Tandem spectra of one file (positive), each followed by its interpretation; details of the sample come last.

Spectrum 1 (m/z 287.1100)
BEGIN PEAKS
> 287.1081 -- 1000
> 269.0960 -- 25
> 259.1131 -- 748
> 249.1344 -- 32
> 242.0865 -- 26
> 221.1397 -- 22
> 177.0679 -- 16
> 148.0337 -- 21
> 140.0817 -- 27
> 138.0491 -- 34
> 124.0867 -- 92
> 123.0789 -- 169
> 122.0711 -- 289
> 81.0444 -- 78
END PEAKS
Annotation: By mass alone: 124.0867 C6H10N3+, 122.0711 C6H8N3+, 81.0444 C4H5N2+. Retention time: 72 s.

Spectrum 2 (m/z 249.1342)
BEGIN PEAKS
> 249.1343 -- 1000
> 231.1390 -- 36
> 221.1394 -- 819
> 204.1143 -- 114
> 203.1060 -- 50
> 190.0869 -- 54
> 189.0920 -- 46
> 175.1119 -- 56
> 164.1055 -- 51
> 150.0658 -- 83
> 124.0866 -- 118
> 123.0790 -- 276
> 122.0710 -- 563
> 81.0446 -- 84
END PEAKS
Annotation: C12H17N4O2+; most likely C12H16N4O2 as [M+H]+. No structure assigned. Class: Diazines. Retention time: 58 s.
Peaks: m/z 249.1343 C12H17N4O2+ precursor; m/z 150.0658 C7H8N3O+ loss of C5H9NO; m/z 124.0866 C6H10N3+; m/z 123.0790 C6H9N3+•; m/z 122.0710 C6H8N3+; m/z 81.0446 C4H5N2+
Structure candidates for C12H16N4O2 [M+H]+, most likely first: CC(=CC=CO)N(C=O)Cc1cnc(C)nc1N (in silico) 13%; other 87%

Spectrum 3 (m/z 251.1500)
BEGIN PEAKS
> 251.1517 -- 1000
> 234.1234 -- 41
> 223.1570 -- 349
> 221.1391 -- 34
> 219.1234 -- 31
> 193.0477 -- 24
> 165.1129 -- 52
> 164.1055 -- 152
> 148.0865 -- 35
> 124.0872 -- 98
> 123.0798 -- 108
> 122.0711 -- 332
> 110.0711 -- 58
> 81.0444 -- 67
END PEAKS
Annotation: Losses from the precursor: NH3 to 234.1234. By mass alone: 165.1129 C8H13N4+, 148.0865 C8H10N3+, 122.0711 C6H8N3+, 110.0711 C5H8N3+, 81.0444 C4H5N2+. Often a marker: 110.0711 (histidine immonium); isomers are possible. Retention time: 67 s.

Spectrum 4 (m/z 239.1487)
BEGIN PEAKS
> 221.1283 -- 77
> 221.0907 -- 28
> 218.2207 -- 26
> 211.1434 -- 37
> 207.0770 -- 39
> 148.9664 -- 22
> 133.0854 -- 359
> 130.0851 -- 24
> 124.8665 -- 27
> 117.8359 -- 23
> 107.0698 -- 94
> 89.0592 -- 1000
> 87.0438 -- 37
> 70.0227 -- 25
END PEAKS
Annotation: Likely pentaethylene glycol, OCCOCCOCCOCCOCCO (C10H22O6, [M+H]+). Class: Organooxygen compounds. Retention time: 113 s.
Peaks: m/z 133.0854 C6H13O3+ (piece *CCOCCOCCO); m/z 107.0698 C4H11O3+ (piece *OCCOCCO); m/z 89.0592 C4H9O2+ (piece *CCOCCO)
Structure candidates for C10H22O6 [M+H]+, most likely first: pentaethylene glycol, OCCOCCOCCOCCOCCO 87%; other 13%

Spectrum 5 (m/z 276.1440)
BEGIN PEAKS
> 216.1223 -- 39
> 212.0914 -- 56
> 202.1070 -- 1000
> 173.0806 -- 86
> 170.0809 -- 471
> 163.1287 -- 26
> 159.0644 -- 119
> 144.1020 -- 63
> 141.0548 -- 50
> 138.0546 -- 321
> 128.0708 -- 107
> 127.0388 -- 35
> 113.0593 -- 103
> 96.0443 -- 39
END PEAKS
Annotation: C12H22NO6+; most likely C12H21NO6 as [M+H]+. No structure assigned. Retention time: 94 s.
Peaks: m/z 212.0914 C10H14NO4+ loss of C2H8O2; m/z 202.1070 C9H16NO4+ loss of C3H6O2; m/z 173.0806 C8H13O4+; m/z 170.0809 C8H12NO3+; m/z 159.0644 C7H11O4+; m/z 144.1020 C7H14NO2+; m/z 141.0548 C7H9O3+; m/z 138.0546 C7H8NO2+; m/z 128.0708 C6H10NO2+; m/z 113.0593 C6H9O2+
Structure candidates for C12H21NO6 [M+H]+, most likely first: methyl 3-[bis(3-methoxy-3-oxopropyl)amino]propanoate, COC(=O)CCN(CCC(=O)OC)CCC(=O)OC 18%; other 82%

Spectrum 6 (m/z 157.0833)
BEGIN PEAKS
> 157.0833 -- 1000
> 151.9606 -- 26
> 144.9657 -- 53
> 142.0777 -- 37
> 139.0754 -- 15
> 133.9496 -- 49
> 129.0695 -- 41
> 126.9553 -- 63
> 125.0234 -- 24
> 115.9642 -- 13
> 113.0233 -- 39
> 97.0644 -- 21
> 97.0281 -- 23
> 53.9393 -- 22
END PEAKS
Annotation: By mass alone: 97.0281 C5H5O2+. Retention time: 122 s.

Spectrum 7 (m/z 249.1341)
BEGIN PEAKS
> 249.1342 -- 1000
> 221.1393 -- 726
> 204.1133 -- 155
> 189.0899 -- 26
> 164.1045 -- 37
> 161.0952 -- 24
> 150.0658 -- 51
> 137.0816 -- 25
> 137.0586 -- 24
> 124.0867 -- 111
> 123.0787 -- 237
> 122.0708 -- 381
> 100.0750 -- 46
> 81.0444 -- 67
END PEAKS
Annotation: C12H17N4O2+; most likely C12H16N4O2 as [M+H]+. No structure assigned. Class: Diazines. Retention time: 56 s.
Peaks: m/z 249.1342 C12H17N4O2+ precursor; m/z 204.1133 C11H14N3O+ loss of CH3NO; m/z 150.0658 C7H8N3O+ loss of C5H9NO; m/z 124.0867 C6H10N3+; m/z 123.0787 C6H9N3+•; m/z 122.0708 C6H8N3+; m/z 100.0750 C5H10NO+; m/z 81.0444 C4H5N2+
Structure candidates for C12H16N4O2 [M+H]+, most likely first: CC(=CC=CO)N(C=O)Cc1cnc(C)nc1N (in silico) 13%; other 87%

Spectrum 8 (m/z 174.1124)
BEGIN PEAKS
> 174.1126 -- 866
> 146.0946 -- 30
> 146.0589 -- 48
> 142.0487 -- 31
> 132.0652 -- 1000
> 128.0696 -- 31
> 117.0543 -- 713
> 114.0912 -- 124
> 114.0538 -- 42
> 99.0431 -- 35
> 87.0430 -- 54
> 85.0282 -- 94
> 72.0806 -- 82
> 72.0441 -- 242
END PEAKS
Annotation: C8H16NO3+; most likely C8H15NO3 as [M+H]+. No structure assigned. Retention time: 93 s.
Peaks: m/z 174.1126 C8H16NO3+ precursor; m/z 132.0652 C5H10NO3+ loss of C3H6; m/z 117.0543 C5H9O3+ loss of C3H7N; m/z 114.0912 C6H12NO+ loss of C2H4O2; m/z 114.0538 C5H8NO2+ loss of C3H8O; m/z 87.0430 C4H7O2+ loss of C4H9NO; m/z 85.0282 C4H5O2+ loss of C4H11NO; m/z 72.0806 C4H10N+; m/z 72.0441 C3H6NO+
Structure candidates for C8H15NO3 [M+H]+, most likely first: methyl 2-propan-2-yl-1,2-oxazolidine-5-carboxylate, COC(=O)C1CCN(C(C)C)O1 17%; other 83%

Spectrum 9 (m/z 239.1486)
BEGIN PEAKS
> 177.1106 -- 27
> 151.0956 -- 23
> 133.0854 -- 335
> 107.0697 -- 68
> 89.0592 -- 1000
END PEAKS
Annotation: Likely pentaethylene glycol, OCCOCCOCCOCCOCCO (C10H22O6, [M+H]+). Class: Organooxygen compounds. Retention time: 122 s.
Peaks: m/z 133.0854 C6H13O3+ (piece *CCOCCOCCO); m/z 107.0697 C4H11O3+ (piece *OCCOCCO); m/z 89.0592 C4H9O2+ (piece *CCOCCO)
Structure candidates for C10H22O6 [M+H]+, most likely first: pentaethylene glycol, OCCOCCOCCOCCOCCO 89%; other 11%

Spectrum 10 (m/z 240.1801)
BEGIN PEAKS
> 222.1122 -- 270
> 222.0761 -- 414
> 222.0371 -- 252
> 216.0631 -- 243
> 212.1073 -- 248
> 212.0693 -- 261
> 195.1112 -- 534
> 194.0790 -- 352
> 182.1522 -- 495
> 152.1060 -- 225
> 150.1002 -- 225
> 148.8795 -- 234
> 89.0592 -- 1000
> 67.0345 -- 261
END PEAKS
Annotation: Ion formula C10H26NO5+; adduct and structure open. A better scan would help confirm this. Retention time: 96 s.

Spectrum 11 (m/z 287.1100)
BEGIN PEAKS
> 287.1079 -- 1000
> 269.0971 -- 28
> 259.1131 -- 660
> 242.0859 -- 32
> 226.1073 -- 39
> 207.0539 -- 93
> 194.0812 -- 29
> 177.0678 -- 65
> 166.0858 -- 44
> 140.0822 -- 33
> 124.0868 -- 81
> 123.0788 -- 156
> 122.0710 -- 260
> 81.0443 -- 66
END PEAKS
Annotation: By mass alone: 166.0858 C9H12NO2+, 124.0868 C6H10N3+, 122.0710 C6H8N3+, 81.0443 C4H5N2+. Retention time: 68 s.

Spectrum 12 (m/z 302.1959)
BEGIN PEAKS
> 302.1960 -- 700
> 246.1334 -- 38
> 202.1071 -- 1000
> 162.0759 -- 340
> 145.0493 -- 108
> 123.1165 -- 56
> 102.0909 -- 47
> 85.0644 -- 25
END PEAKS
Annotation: Likely CC1(C)CC(O)CC(C)(C)N1CCOC(=O)CCC(=O)O (C15H27NO5, [M+H]+). Retention time: 70 s.
Peaks: m/z 302.1960 C15H28NO5+ precursor; m/z 202.1071 C9H16NO4+; m/z 162.0759 C6H12NO4+; m/z 145.0493 C6H9O4+ (piece *CCOC(=O)CCC(=O)O); m/z 123.1165 C9H15+; m/z 102.0909 C5H12NO+
Structure candidates for C15H27NO5 [M+H]+, most likely first: CC1(C)CC(O)CC(C)(C)N1CCOC(=O)CCC(=O)O 73%; other 27%

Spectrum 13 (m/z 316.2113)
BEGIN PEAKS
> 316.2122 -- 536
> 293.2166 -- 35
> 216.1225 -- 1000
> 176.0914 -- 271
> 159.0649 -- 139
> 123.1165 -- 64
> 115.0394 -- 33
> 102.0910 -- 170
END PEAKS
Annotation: Tentatively COC(=O)CCC(=O)OCCN1C(C)(C)CC(O)CC1(C)C (C16H29NO5, [M+H]+). Retention time: 117 s.
Peaks: m/z 316.2122 C16H30NO5+ precursor; m/z 216.1225 C10H18NO4+; m/z 176.0914 C7H14NO4+; m/z 159.0649 C7H11O4+; m/z 123.1165 C9H15+; m/z 102.0910 C5H12NO+
Structure candidates for C16H29NO5 [M+H]+, most likely first: COC(=O)CCC(=O)OCCN1C(C)(C)CC(O)CC1(C)C 64%; C=C(CC(=O)OC)OOCCN1C(C)(C)CC(O)CC1(C)C 6%; COC(=O)CCC(=O)OCCN1C(C)(C)CCC(O)C1(C)C 3%; other 27%

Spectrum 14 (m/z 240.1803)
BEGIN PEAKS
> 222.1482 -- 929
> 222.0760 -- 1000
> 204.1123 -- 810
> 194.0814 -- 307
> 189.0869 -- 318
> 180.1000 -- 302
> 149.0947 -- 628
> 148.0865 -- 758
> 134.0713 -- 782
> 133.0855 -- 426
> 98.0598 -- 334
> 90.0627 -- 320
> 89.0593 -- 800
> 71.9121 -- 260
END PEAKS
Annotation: Best ion formula, uncertain: C10H26NO5+. A better scan would help confirm this. Retention time: 78 s.

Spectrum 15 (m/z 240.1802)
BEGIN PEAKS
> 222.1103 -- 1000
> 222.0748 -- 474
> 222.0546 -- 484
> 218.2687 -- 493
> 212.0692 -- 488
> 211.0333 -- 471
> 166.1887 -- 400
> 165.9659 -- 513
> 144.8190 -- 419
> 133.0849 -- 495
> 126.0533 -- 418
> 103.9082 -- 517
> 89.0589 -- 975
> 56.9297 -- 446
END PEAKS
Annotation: Ion formula C10H26NO5+; adduct and structure open. A better scan would help confirm this. Retention time: 105 s.

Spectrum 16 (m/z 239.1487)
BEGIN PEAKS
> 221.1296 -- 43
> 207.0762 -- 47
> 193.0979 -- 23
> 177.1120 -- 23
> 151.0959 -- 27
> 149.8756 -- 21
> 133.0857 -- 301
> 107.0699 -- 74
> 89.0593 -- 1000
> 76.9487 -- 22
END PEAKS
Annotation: Likely pentaethylene glycol, OCCOCCOCCOCCOCCO (C10H22O6, [M+H]+). Class: Organooxygen compounds. Retention time: 115 s.
Peaks: m/z 133.0857 C6H13O3+ (piece *CCOCCOCCO); m/z 107.0699 C4H11O3+ (piece *OCCOCCO); m/z 89.0593 C4H9O2+ (piece *CCOCCO)
Structure candidates for C10H22O6 [M+H]+, most likely first: pentaethylene glycol, OCCOCCOCCOCCOCCO 83%; other 17%

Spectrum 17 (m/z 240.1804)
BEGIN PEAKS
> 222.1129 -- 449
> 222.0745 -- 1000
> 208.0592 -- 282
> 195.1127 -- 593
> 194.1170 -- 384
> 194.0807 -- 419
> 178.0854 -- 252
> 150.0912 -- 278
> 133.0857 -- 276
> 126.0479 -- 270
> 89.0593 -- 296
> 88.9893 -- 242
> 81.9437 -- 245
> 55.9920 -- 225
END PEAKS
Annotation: Best ion formula, uncertain: C10H26NO5+. A better scan would help confirm this. Retention time: 87 s.

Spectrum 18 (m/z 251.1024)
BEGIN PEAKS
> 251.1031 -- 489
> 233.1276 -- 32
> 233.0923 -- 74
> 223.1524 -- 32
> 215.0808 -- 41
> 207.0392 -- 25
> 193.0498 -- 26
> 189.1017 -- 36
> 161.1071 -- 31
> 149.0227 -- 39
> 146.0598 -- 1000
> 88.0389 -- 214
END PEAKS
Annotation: C12H15N2O4+; most likely C12H14N2O4 as [M+H]+. No structure assigned. Retention time: 98 s.
Peaks: m/z 251.1031 C12H15N2O4+ precursor; m/z 233.0923 C12H13N2O3+ loss of H2O; m/z 215.0808 C12H11N2O2+ loss of 2 H2O; m/z 146.0598 C9H8NO+; m/z 88.0389 C3H6NO2+
Structure candidates for C12H14N2O4 [M+H]+, most likely first: COC(=O)C(N)CC1(O)C(=O)Nc2ccccc21 (in silico) 10%; other 90%

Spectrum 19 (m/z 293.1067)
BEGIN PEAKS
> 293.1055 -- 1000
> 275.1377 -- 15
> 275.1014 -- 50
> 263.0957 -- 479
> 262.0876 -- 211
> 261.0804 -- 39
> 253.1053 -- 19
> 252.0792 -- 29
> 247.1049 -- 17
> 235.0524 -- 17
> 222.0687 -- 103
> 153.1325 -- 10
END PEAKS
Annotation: Losses from the precursor: CH2O to 263.0957. Tentative formulas, best first: C13H17N4O2S+, score 0.82. Top candidate: [M+H]+ of C13H16N4O2S. If C13H17N4O2S+: peaks explained: 263.0957 C12H15N4OS+, 261.0804 C12H13N4OS+, 252.0792 C11H14N3O2S+, 222.0687 C10H12N3OS+. Retention time: 121 s.

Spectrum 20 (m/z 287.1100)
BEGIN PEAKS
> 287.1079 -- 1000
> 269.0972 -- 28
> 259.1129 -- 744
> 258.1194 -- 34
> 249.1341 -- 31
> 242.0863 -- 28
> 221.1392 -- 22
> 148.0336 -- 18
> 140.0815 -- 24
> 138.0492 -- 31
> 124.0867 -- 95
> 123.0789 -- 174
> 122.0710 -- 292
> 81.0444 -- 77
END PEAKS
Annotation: By mass alone: 124.0867 C6H10N3+, 122.0710 C6H8N3+, 81.0444 C4H5N2+. Retention time: 80 s.

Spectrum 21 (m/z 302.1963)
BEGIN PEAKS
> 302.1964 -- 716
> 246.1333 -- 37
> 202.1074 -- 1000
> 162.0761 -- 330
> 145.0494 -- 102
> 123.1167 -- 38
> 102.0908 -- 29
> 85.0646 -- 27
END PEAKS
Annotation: Likely CC1(C)CC(O)CC(C)(C)N1CCOC(=O)CCC(=O)O (C15H27NO5, [M+H]+). Retention time: 69 s.
Peaks: m/z 302.1964 C15H28NO5+ precursor; m/z 202.1074 C9H16NO4+; m/z 162.0761 C6H12NO4+; m/z 145.0494 C6H9O4+ (piece *CCOC(=O)CCC(=O)O)
Structure candidates for C15H27NO5 [M+H]+, most likely first: CC1(C)CC(O)CC(C)(C)N1CCOC(=O)CCC(=O)O 73%; other 27%

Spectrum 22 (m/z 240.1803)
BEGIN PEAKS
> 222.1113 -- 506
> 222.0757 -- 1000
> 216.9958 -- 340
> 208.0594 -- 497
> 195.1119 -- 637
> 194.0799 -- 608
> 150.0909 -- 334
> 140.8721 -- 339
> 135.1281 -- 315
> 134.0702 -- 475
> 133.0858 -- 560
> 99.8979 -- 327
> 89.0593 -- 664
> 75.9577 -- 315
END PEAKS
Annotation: Best ion formula, uncertain: C10H26NO5+. A better scan would help confirm this. Retention time: 86 s.

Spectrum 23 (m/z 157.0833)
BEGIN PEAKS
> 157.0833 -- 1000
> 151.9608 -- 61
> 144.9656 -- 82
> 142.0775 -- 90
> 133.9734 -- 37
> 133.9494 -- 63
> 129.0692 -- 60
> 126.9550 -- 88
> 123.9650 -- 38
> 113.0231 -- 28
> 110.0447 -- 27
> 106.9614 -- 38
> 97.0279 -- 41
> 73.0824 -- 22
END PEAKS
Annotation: By mass alone: 97.0279 C5H5O2+. Retention time: 96 s.

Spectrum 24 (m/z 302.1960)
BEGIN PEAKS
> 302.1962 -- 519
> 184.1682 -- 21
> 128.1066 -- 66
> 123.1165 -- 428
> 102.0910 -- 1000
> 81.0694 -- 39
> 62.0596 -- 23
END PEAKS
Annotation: Tentatively CC1(C)CC(OC(=O)CCC(=O)O)CC(C)(C)N1CCO (C15H27NO5, [M+H]+). Retention time: 85 s.
Peaks: m/z 302.1962 C15H28NO5+ precursor; m/z 128.1066 C7H14NO+; m/z 123.1165 C9H15+; m/z 102.0910 C5H12NO+
Structure candidates for C15H27NO5 [M+H]+, most likely first: CC1(C)CC(OC(=O)CCC(=O)O)CC(C)(C)N1CCO 65%; CC1(C)CC(O)CC(C)(C)N1CCOC(=O)CCC(=O)O 5%; CCON1C(C)(C)CC(OC(=O)CCC(=O)O)CC1(C)C 4%; CC(O)N1C(C)(C)CC(OC(=O)CCC(=O)O)CC1(C)C 3%; other 23%

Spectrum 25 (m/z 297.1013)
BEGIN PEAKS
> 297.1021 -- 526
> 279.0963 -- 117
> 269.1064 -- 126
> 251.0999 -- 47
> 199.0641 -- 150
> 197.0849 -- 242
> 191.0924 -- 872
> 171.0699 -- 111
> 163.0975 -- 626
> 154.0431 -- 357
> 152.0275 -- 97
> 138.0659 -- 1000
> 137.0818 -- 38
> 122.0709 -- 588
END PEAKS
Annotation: Best ion formula, uncertain: C12H17N4O3S+. Retention time: 79 s.
Peaks: m/z 297.1021 C12H17N4O3S+ precursor; m/z 269.1064 C11H17N4O2S+ loss of CO; m/z 199.0641 C7H11N4OS+ loss of C5H6O2; m/z 197.0849 C8H13N4S+; m/z 191.0924 C9H11N4O+; m/z 171.0699 C6H11N4S+; m/z 163.0975 C8H11N4+; m/z 154.0431 C6H8N3S+; m/z 152.0275 C6H6N3S+; m/z 138.0659 C6H8N3O+; m/z 122.0709 C6H8N3+

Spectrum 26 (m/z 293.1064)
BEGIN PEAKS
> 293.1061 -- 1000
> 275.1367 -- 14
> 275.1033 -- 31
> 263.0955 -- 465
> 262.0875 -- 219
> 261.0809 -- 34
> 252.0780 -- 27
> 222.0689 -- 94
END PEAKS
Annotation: Losses from the precursor: CH2O to 263.0955. Tentative formulas, best first: C13H17N4O2S+, score 0.79. Top candidate: [M+H]+ of C13H16N4O2S. If C13H17N4O2S+: fragments: 263.0955 C12H15N4OS+, 222.0689 C10H12N3OS+. Retention time: 123 s.

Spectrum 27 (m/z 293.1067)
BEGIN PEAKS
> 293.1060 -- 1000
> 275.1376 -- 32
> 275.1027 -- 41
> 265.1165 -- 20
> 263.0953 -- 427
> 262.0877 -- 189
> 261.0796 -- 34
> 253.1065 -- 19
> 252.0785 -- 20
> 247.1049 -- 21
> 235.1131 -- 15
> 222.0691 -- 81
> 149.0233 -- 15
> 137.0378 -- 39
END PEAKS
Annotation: Losses from the precursor: CH2O to 263.0953. Tentative formulas, best first: C13H17N4O2S+, score 0.42. Retention time: 112 s.

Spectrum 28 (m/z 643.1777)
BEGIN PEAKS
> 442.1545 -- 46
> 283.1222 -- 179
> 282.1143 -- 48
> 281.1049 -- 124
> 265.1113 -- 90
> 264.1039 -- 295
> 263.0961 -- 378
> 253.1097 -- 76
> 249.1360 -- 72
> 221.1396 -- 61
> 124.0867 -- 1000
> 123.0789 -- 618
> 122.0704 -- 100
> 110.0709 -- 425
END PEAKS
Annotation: By mass alone: 124.0867 C6H10N3+, 110.0709 C5H8N3+. Often a marker: 110.0709 (histidine immonium); isomers are possible. Retention time: 81 s.

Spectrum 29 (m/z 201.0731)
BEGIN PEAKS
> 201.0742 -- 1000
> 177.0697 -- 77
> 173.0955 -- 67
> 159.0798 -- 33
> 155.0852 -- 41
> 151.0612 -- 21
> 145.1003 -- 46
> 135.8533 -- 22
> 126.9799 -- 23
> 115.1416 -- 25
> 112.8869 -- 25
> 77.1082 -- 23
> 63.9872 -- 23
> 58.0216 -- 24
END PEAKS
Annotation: By mass alone: 155.0852 C12H11+, 151.0612 C6H7N4O+. Retention time: 110 s.

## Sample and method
Source given for the study: environmental samples
MS platform: Q Exactive
Preparation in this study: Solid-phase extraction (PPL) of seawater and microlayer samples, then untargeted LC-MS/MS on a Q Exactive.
Sample: setting: seaspray mesocosm; material: sea surface microlayer; extract: solid-phase extraction (PPL)
Project: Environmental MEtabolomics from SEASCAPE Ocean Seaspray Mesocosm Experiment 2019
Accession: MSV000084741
